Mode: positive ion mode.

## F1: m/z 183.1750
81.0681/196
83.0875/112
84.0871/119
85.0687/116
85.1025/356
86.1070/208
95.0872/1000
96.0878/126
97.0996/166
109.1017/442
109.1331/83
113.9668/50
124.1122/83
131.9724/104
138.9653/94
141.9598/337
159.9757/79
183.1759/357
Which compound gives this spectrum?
Likely formula C12H24O2 ([M+H-H2O]+, ion C12H23O+). A better scan would help confirm this. Confidence 0.79. Observed at 6.3 min.
Structure candidates for C12H24O2 [M+H-H2O]+, most likely first: Dodecanoic acid, CCCCCCCCCCCC(=O)O 0.23 | something else 0.77
Annotated peaks: 81.0681: C6H9+ | 85.1025: C6H13+ | 95.0872: C7H11+ | 97.0996: C7H13+ | 109.1017: C8H13+ | 183.1759: C12H23O+ precursor

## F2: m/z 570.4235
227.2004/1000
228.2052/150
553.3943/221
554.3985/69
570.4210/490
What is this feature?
[M+NH4]+ of C28H56O10; probably CCCCCCCCCCCC(=O)OCCOCCOCCOCCOCCOCCOCCOCCO or a near isomer. Class: Fatty Acyls. Confidence 0.74. Observed at 6.4 min.
Structure candidates for C28H56O10 [M+NH4]+, most likely first: CCCCCCCCCCCC(=O)OCCOCCOCCOCCOCCOCCOCCOCCO 0.74 | something else 0.26
Annotated peaks: 227.2004: C14H27O2+ | 553.3943: C28H57O10+ | 570.4210: C28H60NO10+ precursor

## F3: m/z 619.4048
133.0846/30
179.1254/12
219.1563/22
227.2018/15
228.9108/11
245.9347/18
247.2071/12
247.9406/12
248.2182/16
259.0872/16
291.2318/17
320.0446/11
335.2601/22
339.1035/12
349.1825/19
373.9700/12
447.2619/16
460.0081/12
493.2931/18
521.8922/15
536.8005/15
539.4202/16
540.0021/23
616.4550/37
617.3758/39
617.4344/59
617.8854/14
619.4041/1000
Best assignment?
Ion formula probably C30H60NaO11+. Another ion of the same compound would help confirm this. Observed at 6.4 min.

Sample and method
Organism or sample type: Homo sapiens
Acquired on: maXis
Preparation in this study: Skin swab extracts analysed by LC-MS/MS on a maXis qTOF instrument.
Sample: material: skin swab extract
Project: skin swabs
Accession: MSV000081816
